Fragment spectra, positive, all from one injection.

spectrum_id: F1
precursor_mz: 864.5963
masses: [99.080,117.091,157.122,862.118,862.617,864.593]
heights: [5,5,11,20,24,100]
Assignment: Low-mass fragments fit 117.091 C6H13O2+, 99.080 C6H11O+. No formula scored well. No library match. It comes off at 1235 s.

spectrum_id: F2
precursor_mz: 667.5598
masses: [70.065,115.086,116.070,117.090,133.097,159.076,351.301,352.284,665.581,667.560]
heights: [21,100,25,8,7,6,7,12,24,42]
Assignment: Likely formula C39H74N2O6 ([M+H]+, ion C39H75N2O6+). Class: Carboxylic acids and derivatives. Estimated probability 0.86. It comes off at 1276 s.
Assigned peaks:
m/z 70.065 C4H8N+
m/z 115.086 C5H11N2O+
m/z 116.070 C5H10NO2+
m/z 133.097 C5H13N2O2+
m/z 159.076 C6H11N2O3+
m/z 351.301 C21H39N2O2+
m/z 352.284 C21H38NO3+
m/z 667.560 C39H75N2O6+ (precursor)
Possible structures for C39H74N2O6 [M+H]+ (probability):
CCCCCCC=CCCCCCCCC(O)CC(=O)OC(CCCCCCCCCCCCC)CC(=O)NC(CCCN)C(=O)O (in silico): 0.11
not listed: 0.89

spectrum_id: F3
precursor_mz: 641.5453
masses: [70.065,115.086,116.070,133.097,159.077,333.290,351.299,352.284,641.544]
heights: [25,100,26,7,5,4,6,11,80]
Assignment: Likely formula C37H72N2O6 ([M+H]+, ion C37H73N2O6+). Class: Carboxylic acids and derivatives. Estimated probability 0.84. It comes off at 1254 s.
Assigned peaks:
m/z 70.065 C4H8N+
m/z 115.086 C5H11N2O+
m/z 116.070 C5H10NO2+
m/z 133.097 C5H13N2O2+
m/z 159.077 C6H11N2O3+
m/z 333.290 C21H37N2O+
m/z 351.299 C21H39N2O2+
m/z 352.284 C21H38NO3+
m/z 641.544 C37H73N2O6+ (precursor)

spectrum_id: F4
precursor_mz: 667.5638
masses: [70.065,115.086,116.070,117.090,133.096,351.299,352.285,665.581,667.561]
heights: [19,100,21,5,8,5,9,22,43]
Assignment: Likely formula C39H74N2O6 ([M+H]+, ion C39H75N2O6+). Class: Carboxylic acids and derivatives. Estimated probability 0.86. It comes off at 1275 s.
Assigned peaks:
m/z 70.065 C4H8N+
m/z 115.086 C5H11N2O+
m/z 116.070 C5H10NO2+
m/z 133.096 C5H13N2O2+
m/z 351.299 C21H39N2O2+
m/z 352.285 C21H38NO3+
m/z 667.561 C39H75N2O6+ (precursor)
Possible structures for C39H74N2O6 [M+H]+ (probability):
CCCCCCC=CCCCCCCCC(O)CC(=O)OC(CCCCCCCCCCCCC)CC(=O)NC(CCCN)C(=O)O (in silico): 0.11
not listed: 0.89

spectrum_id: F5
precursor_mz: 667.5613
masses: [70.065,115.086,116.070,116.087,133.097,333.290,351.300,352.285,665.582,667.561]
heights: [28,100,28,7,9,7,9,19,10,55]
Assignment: Likely formula C39H74N2O6 ([M+H]+, ion C39H75N2O6+). Class: Carboxylic acids and derivatives. Estimated probability 0.87. It comes off at 1233 s.
Assigned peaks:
m/z 70.065 C4H8N+
m/z 115.086 C5H11N2O+
m/z 116.070 C5H10NO2+
m/z 133.097 C5H13N2O2+
m/z 333.290 C21H37N2O+
m/z 351.300 C21H39N2O2+
m/z 352.285 C21H38NO3+
m/z 667.561 C39H75N2O6+ (precursor)
Possible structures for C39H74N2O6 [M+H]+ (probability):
CCCCCCC=CCCCCCCCC(O)CC(=O)OC(CCCCCCCCCCCCC)CC(=O)NC(CCCN)C(=O)O (in silico): 0.11
not listed: 0.89

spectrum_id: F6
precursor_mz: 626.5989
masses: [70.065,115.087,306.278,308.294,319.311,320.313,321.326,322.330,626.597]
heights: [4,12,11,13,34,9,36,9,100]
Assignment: Low-mass fragments fit 115.087 C5H11N2O+, 70.065 C4H8N+. Tentative formulas, best first: C41H76N3O+ (score 0.17, explains 80%). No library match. It comes off at 1268 s.

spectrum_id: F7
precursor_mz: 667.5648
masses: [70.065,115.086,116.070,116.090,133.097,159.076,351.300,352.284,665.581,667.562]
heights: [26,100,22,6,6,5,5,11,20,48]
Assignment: Low-mass fragments fit 133.097 C5H13N2O2+, 116.070 C5H10NO2+, 115.086 C5H11N2O+, 70.065 C4H8N+. No formula scored well. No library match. It comes off at 1274 s.

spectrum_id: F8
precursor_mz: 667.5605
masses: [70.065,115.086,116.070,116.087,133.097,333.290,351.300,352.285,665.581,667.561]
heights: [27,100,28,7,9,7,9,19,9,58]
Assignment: Likely formula C39H74N2O6 ([M+H]+, ion C39H75N2O6+). Class: Carboxylic acids and derivatives. Estimated probability 0.87. It comes off at 1234 s.
Assigned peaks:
m/z 70.065 C4H8N+
m/z 115.086 C5H11N2O+
m/z 116.070 C5H10NO2+
m/z 133.097 C5H13N2O2+
m/z 333.290 C21H37N2O+
m/z 351.300 C21H39N2O2+
m/z 352.285 C21H38NO3+
m/z 667.561 C39H75N2O6+ (precursor)
Possible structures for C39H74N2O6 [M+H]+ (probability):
CCCCCCC=CCCCCCCCC(O)CC(=O)OC(CCCCCCCCCCCCC)CC(=O)NC(CCCN)C(=O)O (in silico): 0.11
not listed: 0.89

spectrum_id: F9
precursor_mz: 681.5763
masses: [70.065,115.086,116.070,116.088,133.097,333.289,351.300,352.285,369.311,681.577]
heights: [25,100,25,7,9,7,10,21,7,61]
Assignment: [M+H]+ of C40H76N2O6; a weak lead is CCCCCCCCCCCCCC(CC(=O)NC(CCCN)C(=O)O)OC(=O)CC(O)CCCCCCCC1CC1CCCCCC or something close to it. Class: Carboxylic acids and derivatives. Estimated probability 0.53. It comes off at 1276 s.
Assigned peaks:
m/z 70.065 C4H8N+
m/z 115.086 C5H11N2O+
m/z 116.070 C5H10NO2+
m/z 133.097 C5H13N2O2+
m/z 333.289 C21H37N2O+
m/z 351.300 C21H39N2O2+
m/z 352.285 C21H38NO3+
m/z 369.311 C21H41N2O3+
m/z 681.577 C40H77N2O6+ (precursor)
Possible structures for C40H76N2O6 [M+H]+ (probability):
CCCCCCCCCCCCCC(CC(=O)NC(CCCN)C(=O)O)OC(=O)C(O)CCCCCCCCC1CC1CCCCCC: 0.30
CCCCCCCCCCCCCC(CC(=O)NC(CCCN)C(=O)O)OC(=O)CC(O)CCCCCCCC1CC1CCCCCC: 0.30
not listed: 0.40

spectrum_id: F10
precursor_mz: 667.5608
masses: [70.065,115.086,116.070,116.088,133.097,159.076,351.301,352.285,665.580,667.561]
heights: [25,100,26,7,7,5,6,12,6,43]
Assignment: Likely formula C39H74N2O6 ([M+H]+, ion C39H75N2O6+). Class: Carboxylic acids and derivatives. Estimated probability 0.88. It comes off at 1265 s.
Assigned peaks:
m/z 70.065 C4H8N+
m/z 115.086 C5H11N2O+
m/z 116.070 C5H10NO2+
m/z 133.097 C5H13N2O2+
m/z 159.076 C6H11N2O3+
m/z 351.301 C21H39N2O2+
m/z 352.285 C21H38NO3+
m/z 667.561 C39H75N2O6+ (precursor)
Possible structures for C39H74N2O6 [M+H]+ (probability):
CCCCCCC=CCCCCCCCC(O)CC(=O)OC(CCCCCCCCCCCCC)CC(=O)NC(CCCN)C(=O)O (in silico): 0.11
not listed: 0.89

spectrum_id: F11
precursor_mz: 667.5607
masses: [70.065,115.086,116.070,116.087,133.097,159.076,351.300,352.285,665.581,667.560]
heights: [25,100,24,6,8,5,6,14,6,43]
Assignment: Likely formula C39H74N2O6 ([M+H]+, ion C39H75N2O6+). Class: Carboxylic acids and derivatives. Estimated probability 0.88. It comes off at 1263 s.
Assigned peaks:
m/z 70.065 C4H8N+
m/z 115.086 C5H11N2O+
m/z 116.070 C5H10NO2+
m/z 133.097 C5H13N2O2+
m/z 159.076 C6H11N2O3+
m/z 351.300 C21H39N2O2+
m/z 352.285 C21H38NO3+
m/z 667.560 C39H75N2O6+ (precursor)
Possible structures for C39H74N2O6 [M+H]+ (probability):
CCCCCCC=CCCCCCCCC(O)CC(=O)OC(CCCCCCCCCCCCC)CC(=O)NC(CCCN)C(=O)O (in silico): 0.11
not listed: 0.89

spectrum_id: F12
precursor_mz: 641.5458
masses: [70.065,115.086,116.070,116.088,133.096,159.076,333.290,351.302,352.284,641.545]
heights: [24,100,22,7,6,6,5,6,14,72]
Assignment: Likely formula C37H72N2O6 ([M+H]+, ion C37H73N2O6+). Class: Carboxylic acids and derivatives. Estimated probability 0.84. It comes off at 1255 s.
Assigned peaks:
m/z 70.065 C4H8N+
m/z 115.086 C5H11N2O+
m/z 116.070 C5H10NO2+
m/z 133.096 C5H13N2O2+
m/z 159.076 C6H11N2O3+
m/z 333.290 C21H37N2O+
m/z 352.284 C21H38NO3+
m/z 641.545 C37H73N2O6+ (precursor)

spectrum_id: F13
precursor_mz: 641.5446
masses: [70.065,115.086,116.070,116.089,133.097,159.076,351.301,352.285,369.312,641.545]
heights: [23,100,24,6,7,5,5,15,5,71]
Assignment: Likely formula C37H72N2O6 ([M+H]+, ion C37H73N2O6+). Class: Carboxylic acids and derivatives. Estimated probability 0.83. It comes off at 1226 s.
Assigned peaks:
m/z 70.065 C4H8N+
m/z 115.086 C5H11N2O+
m/z 116.070 C5H10NO2+
m/z 133.097 C5H13N2O2+
m/z 159.076 C6H11N2O3+
m/z 351.301 C21H39N2O2+
m/z 352.285 C21H38NO3+
m/z 369.312 C21H41N2O3+
m/z 641.545 C37H73N2O6+ (precursor)

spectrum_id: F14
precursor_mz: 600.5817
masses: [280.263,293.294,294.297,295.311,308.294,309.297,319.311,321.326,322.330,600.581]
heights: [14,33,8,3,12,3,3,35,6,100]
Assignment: Tentative formulas, best first: C39H74N3O+ (score 0.20, explains 72%). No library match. It comes off at 1257 s.

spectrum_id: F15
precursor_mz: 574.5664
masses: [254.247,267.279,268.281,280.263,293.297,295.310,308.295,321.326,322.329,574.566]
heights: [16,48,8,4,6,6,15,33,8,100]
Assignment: Tentative formulas, best first: C37H72N3O+ (score 0.15, explains 71%). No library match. It comes off at 1257 s.

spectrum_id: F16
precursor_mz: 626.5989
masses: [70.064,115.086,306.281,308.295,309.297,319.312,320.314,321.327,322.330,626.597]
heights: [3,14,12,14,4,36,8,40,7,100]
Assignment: Low-mass fragments fit 115.086 C5H11N2O+, 70.064 C4H8N+. No formula scored well. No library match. It comes off at 1267 s.

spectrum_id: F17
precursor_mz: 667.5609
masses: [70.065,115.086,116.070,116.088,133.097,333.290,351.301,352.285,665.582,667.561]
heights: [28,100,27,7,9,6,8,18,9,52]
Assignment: Likely formula C39H74N2O6 ([M+H]+, ion C39H75N2O6+). Class: Carboxylic acids and derivatives. Estimated probability 0.87. It comes off at 1231 s.
Assigned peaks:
m/z 70.065 C4H8N+
m/z 115.086 C5H11N2O+
m/z 116.070 C5H10NO2+
m/z 133.097 C5H13N2O2+
m/z 333.290 C21H37N2O+
m/z 351.301 C21H39N2O2+
m/z 352.285 C21H38NO3+
m/z 667.561 C39H75N2O6+ (precursor)
Possible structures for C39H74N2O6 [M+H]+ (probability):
CCCCCCC=CCCCCCCCC(O)CC(=O)OC(CCCCCCCCCCCCC)CC(=O)NC(CCCN)C(=O)O (in silico): 0.11
not listed: 0.89

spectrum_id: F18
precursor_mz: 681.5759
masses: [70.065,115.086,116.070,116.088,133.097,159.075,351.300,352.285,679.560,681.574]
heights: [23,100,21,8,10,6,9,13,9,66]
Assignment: [M+H]+ of C40H76N2O6; a weak lead is CCCCCCCCCCCCCC(CC(=O)NC(CCCN)C(=O)O)OC(=O)CC(O)CCCCCCCC1CC1CCCCCC or something close to it. Class: Carboxylic acids and derivatives. Estimated probability 0.53. It comes off at 1246 s.
Assigned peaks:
m/z 70.065 C4H8N+
m/z 115.086 C5H11N2O+
m/z 116.070 C5H10NO2+
m/z 133.097 C5H13N2O2+
m/z 159.075 C6H11N2O3+
m/z 351.300 C21H39N2O2+
m/z 352.285 C21H38NO3+
m/z 681.574 C40H77N2O6+ (precursor)
Possible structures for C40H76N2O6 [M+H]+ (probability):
CCCCCCCCCCCCCC(CC(=O)NC(CCCN)C(=O)O)OC(=O)C(O)CCCCCCCCC1CC1CCCCCC: 0.30
CCCCCCCCCCCCCC(CC(=O)NC(CCCN)C(=O)O)OC(=O)CC(O)CCCCCCCC1CC1CCCCCC: 0.30
not listed: 0.40

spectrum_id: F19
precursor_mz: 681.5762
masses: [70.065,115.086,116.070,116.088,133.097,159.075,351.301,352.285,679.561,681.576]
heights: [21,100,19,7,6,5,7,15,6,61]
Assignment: [M+H]+ of C40H76N2O6; a weak lead is CCCCCCCCCCCCCC(CC(=O)NC(CCCN)C(=O)O)OC(=O)CC(O)CCCCCCCC1CC1CCCCCC or something close to it. Class: Carboxylic acids and derivatives. Estimated probability 0.53. It comes off at 1249 s.
Assigned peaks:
m/z 70.065 C4H8N+
m/z 115.086 C5H11N2O+
m/z 116.070 C5H10NO2+
m/z 133.097 C5H13N2O2+
m/z 159.075 C6H11N2O3+
m/z 351.301 C21H39N2O2+
m/z 352.285 C24H36N2+•
m/z 681.576 C40H77N2O6+ (precursor)
Possible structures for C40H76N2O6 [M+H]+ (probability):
CCCCCCCCCCCCCC(CC(=O)NC(CCCN)C(=O)O)OC(=O)C(O)CCCCCCCCC1CC1CCCCCC: 0.30
CCCCCCCCCCCCCC(CC(=O)NC(CCCN)C(=O)O)OC(=O)CC(O)CCCCCCCC1CC1CCCCCC: 0.30
not listed: 0.40

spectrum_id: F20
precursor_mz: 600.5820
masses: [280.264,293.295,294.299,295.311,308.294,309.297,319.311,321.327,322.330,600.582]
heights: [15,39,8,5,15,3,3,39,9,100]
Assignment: Tentative formulas, best first: C39H74N3O+ (score 0.13, explains 76%). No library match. It comes off at 1260 s.

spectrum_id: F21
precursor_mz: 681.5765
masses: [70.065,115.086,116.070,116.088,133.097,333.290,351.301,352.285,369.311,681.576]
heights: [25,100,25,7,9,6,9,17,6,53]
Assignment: [M+H]+ of C40H76N2O6; a weak lead is CCCCCCCCCCCCCC(CC(=O)NC(CCCN)C(=O)O)OC(=O)CC(O)CCCCCCCC1CC1CCCCCC or something close to it. Class: Carboxylic acids and derivatives. Estimated probability 0.53. It comes off at 1262 s.
Assigned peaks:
m/z 70.065 C4H8N+
m/z 115.086 C5H11N2O+
m/z 116.070 C5H10NO2+
m/z 133.097 C5H13N2O2+
m/z 333.290 C21H37N2O+
m/z 351.301 C21H39N2O2+
m/z 352.285 C21H38NO3+
m/z 369.311 C21H41N2O3+
m/z 681.576 C40H77N2O6+ (precursor)
Possible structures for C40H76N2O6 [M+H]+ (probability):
CCCCCCCCCCCCCC(CC(=O)NC(CCCN)C(=O)O)OC(=O)C(O)CCCCCCCCC1CC1CCCCCC: 0.30
CCCCCCCCCCCCCC(CC(=O)NC(CCCN)C(=O)O)OC(=O)CC(O)CCCCCCCC1CC1CCCCCC: 0.30
not listed: 0.40

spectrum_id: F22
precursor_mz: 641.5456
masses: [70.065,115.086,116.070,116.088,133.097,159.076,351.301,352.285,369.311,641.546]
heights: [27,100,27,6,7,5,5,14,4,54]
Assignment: Likely formula C37H72N2O6 ([M+H]+, ion C37H73N2O6+). Class: Carboxylic acids and derivatives. Estimated probability 0.83. It comes off at 1238 s.
Assigned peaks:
m/z 70.065 C4H8N+
m/z 115.086 C5H11N2O+
m/z 116.070 C5H10NO2+
m/z 133.097 C5H13N2O2+
m/z 159.076 C6H11N2O3+
m/z 351.301 C21H39N2O2+
m/z 352.285 C21H38NO3+
m/z 369.311 C21H41N2O3+
m/z 641.546 C37H73N2O6+ (precursor)

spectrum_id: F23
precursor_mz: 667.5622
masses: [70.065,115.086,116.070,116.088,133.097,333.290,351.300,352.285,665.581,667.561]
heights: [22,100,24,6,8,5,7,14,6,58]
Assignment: Likely formula C39H74N2O6 ([M+H]+, ion C39H75N2O6+). Class: Carboxylic acids and derivatives. Estimated probability 0.88. It comes off at 1262 s.
Assigned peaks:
m/z 70.065 C4H8N+
m/z 115.086 C5H11N2O+
m/z 116.070 C5H10NO2+
m/z 133.097 C5H13N2O2+
m/z 333.290 C21H37N2O+
m/z 351.300 C21H39N2O2+
m/z 352.285 C21H38NO3+
m/z 667.561 C39H75N2O6+ (precursor)
Possible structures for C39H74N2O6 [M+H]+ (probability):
CCCCCCC=CCCCCCCCC(O)CC(=O)OC(CCCCCCCCCCCCC)CC(=O)NC(CCCN)C(=O)O (in silico): 0.11
not listed: 0.89

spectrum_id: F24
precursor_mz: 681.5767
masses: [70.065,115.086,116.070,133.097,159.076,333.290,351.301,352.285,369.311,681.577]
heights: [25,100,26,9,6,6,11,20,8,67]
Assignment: [M+H]+ of C40H76N2O6; a weak lead is CCCCCCCCCCCCCC(CC(=O)NC(CCCN)C(=O)O)OC(=O)CC(O)CCCCCCCC1CC1CCCCCC or something close to it. Class: Carboxylic acids and derivatives. Estimated probability 0.53. It comes off at 1277 s.
Assigned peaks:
m/z 70.065 C4H8N+
m/z 115.086 C5H11N2O+
m/z 116.070 C5H10NO2+
m/z 133.097 C5H13N2O2+
m/z 159.076 C6H11N2O3+
m/z 333.290 C21H37N2O+
m/z 351.301 C21H39N2O2+
m/z 352.285 C21H38NO3+
m/z 369.311 C21H41N2O3+
m/z 681.577 C40H77N2O6+ (precursor)
Possible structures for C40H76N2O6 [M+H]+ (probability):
CCCCCCCCCCCCCC(CC(=O)NC(CCCN)C(=O)O)OC(=O)C(O)CCCCCCCCC1CC1CCCCCC: 0.30
CCCCCCCCCCCCCC(CC(=O)NC(CCCN)C(=O)O)OC(=O)CC(O)CCCCCCCC1CC1CCCCCC: 0.30
not listed: 0.40

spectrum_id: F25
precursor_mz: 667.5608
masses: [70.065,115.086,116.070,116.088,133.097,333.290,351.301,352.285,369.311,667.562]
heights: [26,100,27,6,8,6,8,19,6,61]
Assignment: Likely formula C39H74N2O6 ([M+H]+, ion C39H75N2O6+). Class: Carboxylic acids and derivatives. Estimated probability 0.88. It comes off at 1250 s.
Assigned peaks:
m/z 70.065 C4H8N+
m/z 115.086 C5H11N2O+
m/z 116.070 C5H10NO2+
m/z 133.097 C5H13N2O2+
m/z 333.290 C21H37N2O+
m/z 351.301 C21H39N2O2+
m/z 352.285 C21H38NO3+
m/z 369.311 C21H41N2O3+
m/z 667.562 C39H75N2O6+ (precursor)
Possible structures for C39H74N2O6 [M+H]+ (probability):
CCCCCCC=CCCCCCCCC(O)CC(=O)OC(CCCCCCCCCCCCC)CC(=O)NC(CCCN)C(=O)O (in silico): 0.11
not listed: 0.89

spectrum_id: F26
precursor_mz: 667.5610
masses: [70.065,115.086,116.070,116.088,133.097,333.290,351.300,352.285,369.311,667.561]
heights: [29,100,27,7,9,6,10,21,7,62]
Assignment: Likely formula C39H74N2O6 ([M+H]+, ion C39H75N2O6+). Class: Carboxylic acids and derivatives. Estimated probability 0.87. It comes off at 1247 s.
Assigned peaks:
m/z 70.065 C4H8N+
m/z 115.086 C5H11N2O+
m/z 116.070 C5H10NO2+
m/z 133.097 C5H13N2O2+
m/z 333.290 C21H37N2O+
m/z 351.300 C21H39N2O2+
m/z 352.285 C21H38NO3+
m/z 369.311 C21H41N2O3+
m/z 667.561 C39H75N2O6+ (precursor)
Possible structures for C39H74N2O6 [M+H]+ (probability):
CCCCCCC=CCCCCCCCC(O)CC(=O)OC(CCCCCCCCCCCCC)CC(=O)NC(CCCN)C(=O)O (in silico): 0.11
not listed: 0.89

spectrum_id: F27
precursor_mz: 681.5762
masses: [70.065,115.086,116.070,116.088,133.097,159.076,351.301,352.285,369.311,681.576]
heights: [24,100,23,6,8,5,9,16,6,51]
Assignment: [M+H]+ of C40H76N2O6; a weak lead is CCCCCCCCCCCCCC(CC(=O)NC(CCCN)C(=O)O)OC(=O)CC(O)CCCCCCCC1CC1CCCCCC or something close to it. Class: Carboxylic acids and derivatives. Estimated probability 0.53. It comes off at 1259 s.
Assigned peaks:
m/z 70.065 C4H8N+
m/z 115.086 C5H11N2O+
m/z 116.070 C5H10NO2+
m/z 133.097 C5H13N2O2+
m/z 159.076 C6H11N2O3+
m/z 351.301 C21H39N2O2+
m/z 352.285 C21H38NO3+
m/z 369.311 C21H41N2O3+
m/z 681.576 C40H77N2O6+ (precursor)
Possible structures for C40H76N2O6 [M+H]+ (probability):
CCCCCCCCCCCCCC(CC(=O)NC(CCCN)C(=O)O)OC(=O)C(O)CCCCCCCCC1CC1CCCCCC: 0.30
CCCCCCCCCCCCCC(CC(=O)NC(CCCN)C(=O)O)OC(=O)CC(O)CCCCCCCC1CC1CCCCCC: 0.30
not listed: 0.40

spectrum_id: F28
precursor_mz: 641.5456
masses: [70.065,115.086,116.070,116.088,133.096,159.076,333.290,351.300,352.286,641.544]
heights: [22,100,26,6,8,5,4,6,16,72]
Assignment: Likely formula C37H72N2O6 ([M+H]+, ion C37H73N2O6+). Class: Carboxylic acids and derivatives. Estimated probability 0.83. It comes off at 1241 s.
Assigned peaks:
m/z 70.065 C4H8N+
m/z 115.086 C5H11N2O+
m/z 116.070 C5H10NO2+
m/z 133.096 C5H13N2O2+
m/z 159.076 C6H11N2O3+
m/z 333.290 C21H37N2O+
m/z 351.300 C21H39N2O2+
m/z 352.286 C24H36N2+•
m/z 641.544 C37H73N2O6+ (precursor)

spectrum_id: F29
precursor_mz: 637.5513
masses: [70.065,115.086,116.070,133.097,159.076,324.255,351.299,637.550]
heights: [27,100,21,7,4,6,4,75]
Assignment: Likely formula C38H72N2O5 ([M+H]+, ion C38H73N2O5+). Class: Carboxylic acids and derivatives. Estimated probability 0.95. It comes off at 1269 s.
Assigned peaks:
m/z 70.065 C4H8N+
m/z 115.086 C5H11N2O+
m/z 116.070 C5H10NO2+
m/z 133.097 C5H13N2O2+
m/z 159.076 C6H11N2O3+
m/z 351.299 C21H39N2O2+
m/z 637.550 C38H73N2O5+ (precursor)
Possible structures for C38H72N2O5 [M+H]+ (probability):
CCCCCCCCC=CCCCCCCCC(=O)OC(CCCCCCC)CCCCCCC(=O)NC(CCCN)C(=O)O: 0.12
CCCCCCC=CCCCCCCCC(=O)OC(CCCCCCCC)CCCCCCCC(=O)NC(CCCN)C(=O)O: 0.04
CCCCCCCCC=CCCCCCCCC(=O)OC(CCCCCCCCCCCC)CC(=O)NC(CCCN)C(=O)O (in silico): 0.04
CCCCCCCCC=CCCCCCCCCCC(=O)OC(CCCCCC)CCCCCC(=O)NC(CCCN)C(=O)O: 0.03
not listed: 0.77

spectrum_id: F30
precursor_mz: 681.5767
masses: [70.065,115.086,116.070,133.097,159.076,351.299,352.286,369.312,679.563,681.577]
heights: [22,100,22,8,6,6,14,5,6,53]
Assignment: [M+H]+ of C40H76N2O6; a weak lead is CCCCCCCCCCCCCC(CC(=O)NC(CCCN)C(=O)O)OC(=O)CC(O)CCCCCCCC1CC1CCCCCC or something close to it. Class: Carboxylic acids and derivatives. Estimated probability 0.53. It comes off at 1247 s.
Assigned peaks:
m/z 70.065 C4H8N+
m/z 115.086 C5H11N2O+
m/z 116.070 C5H10NO2+
m/z 133.097 C5H13N2O2+
m/z 159.076 C6H11N2O3+
m/z 351.299 C21H39N2O2+
m/z 352.286 C24H36N2+•
m/z 369.312 C21H41N2O3+
m/z 681.577 C40H77N2O6+ (precursor)
Possible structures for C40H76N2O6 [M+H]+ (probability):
CCCCCCCCCCCCCC(CC(=O)NC(CCCN)C(=O)O)OC(=O)C(O)CCCCCCCCC1CC1CCCCCC: 0.30
CCCCCCCCCCCCCC(CC(=O)NC(CCCN)C(=O)O)OC(=O)CC(O)CCCCCCCC1CC1CCCCCC: 0.30
not listed: 0.40

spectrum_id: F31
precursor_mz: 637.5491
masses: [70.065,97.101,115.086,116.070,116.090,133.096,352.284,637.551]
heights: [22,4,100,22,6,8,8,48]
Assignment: Likely formula C38H72N2O5 ([M+H]+, ion C38H73N2O5+). Class: Carboxylic acids and derivatives. Estimated probability 0.94. It comes off at 1253 s.
Assigned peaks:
m/z 70.065 C4H8N+
m/z 97.101 C7H13+
m/z 115.086 C5H11N2O+
m/z 116.070 C5H10NO2+
m/z 133.096 C5H13N2O2+
m/z 352.284 C21H38NO3+
m/z 637.551 C38H73N2O5+ (precursor)
Possible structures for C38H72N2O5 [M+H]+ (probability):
CCCCCCCCC=CCCCCCCCC(=O)OC(CCCCCCC)CCCCCCC(=O)NC(CCCN)C(=O)O: 0.12
CCCCCCC=CCCCCCCCC(=O)OC(CCCCCCCC)CCCCCCCC(=O)NC(CCCN)C(=O)O: 0.04
CCCCCCCCC=CCCCCCCCC(=O)OC(CCCCCCCCCCCC)CC(=O)NC(CCCN)C(=O)O (in silico): 0.04
CCCCCCCCC=CCCCCCCCCCC(=O)OC(CCCCCC)CCCCCC(=O)NC(CCCN)C(=O)O: 0.03
not listed: 0.77

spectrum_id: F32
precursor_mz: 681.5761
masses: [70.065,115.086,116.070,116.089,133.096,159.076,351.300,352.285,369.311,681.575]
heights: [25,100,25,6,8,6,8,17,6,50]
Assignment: [M+H]+ of C40H76N2O6; a weak lead is CCCCCCCCCCCCCC(CC(=O)NC(CCCN)C(=O)O)OC(=O)CC(O)CCCCCCCC1CC1CCCCCC or something close to it. Class: Carboxylic acids and derivatives. Estimated probability 0.53. It comes off at 1261 s.
Assigned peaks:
m/z 70.065 C4H8N+
m/z 115.086 C5H11N2O+
m/z 116.070 C5H10NO2+
m/z 133.096 C5H13N2O2+
m/z 159.076 C6H11N2O3+
m/z 351.300 C21H39N2O2+
m/z 352.285 C21H38NO3+
m/z 369.311 C21H41N2O3+
m/z 681.575 C40H77N2O6+ (precursor)
Possible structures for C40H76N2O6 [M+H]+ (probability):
CCCCCCCCCCCCCC(CC(=O)NC(CCCN)C(=O)O)OC(=O)C(O)CCCCCCCCC1CC1CCCCCC: 0.30
CCCCCCCCCCCCCC(CC(=O)NC(CCCN)C(=O)O)OC(=O)CC(O)CCCCCCCC1CC1CCCCCC: 0.30
not listed: 0.40

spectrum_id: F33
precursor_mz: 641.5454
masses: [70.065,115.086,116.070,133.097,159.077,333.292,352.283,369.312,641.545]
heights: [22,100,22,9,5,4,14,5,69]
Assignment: Likely formula C37H72N2O6 ([M+H]+, ion C37H73N2O6+). Class: Carboxylic acids and derivatives. Estimated probability 0.84. It comes off at 1257 s.
Assigned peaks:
m/z 70.065 C4H8N+
m/z 115.086 C5H11N2O+
m/z 116.070 C5H10NO2+
m/z 133.097 C5H13N2O2+
m/z 352.283 C21H38NO3+
m/z 369.312 C21H41N2O3+
m/z 641.545 C37H73N2O6+ (precursor)

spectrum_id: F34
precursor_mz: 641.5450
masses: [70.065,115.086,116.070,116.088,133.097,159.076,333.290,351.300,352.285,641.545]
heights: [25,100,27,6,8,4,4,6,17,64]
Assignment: Likely formula C37H72N2O6 ([M+H]+, ion C37H73N2O6+). Class: Carboxylic acids and derivatives. Estimated probability 0.83. It comes off at 1225 s.
Assigned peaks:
m/z 70.065 C4H8N+
m/z 115.086 C5H11N2O+
m/z 116.070 C5H10NO2+
m/z 133.097 C5H13N2O2+
m/z 159.076 C6H11N2O3+
m/z 333.290 C21H37N2O+
m/z 351.300 C21H39N2O2+
m/z 352.285 C21H38NO3+
m/z 641.545 C37H73N2O6+ (precursor)

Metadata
Source: Burkholderia cenocepacia
Acquired on: impact II
Preparation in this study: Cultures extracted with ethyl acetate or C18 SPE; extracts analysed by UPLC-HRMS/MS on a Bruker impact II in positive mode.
Strain: K56-2
Medium: M9 minimal medium
Genotype: hmgA mutant (pyomelanin-producing)
Extract: ethyl acetate
Method: positive mode, impact II
Title: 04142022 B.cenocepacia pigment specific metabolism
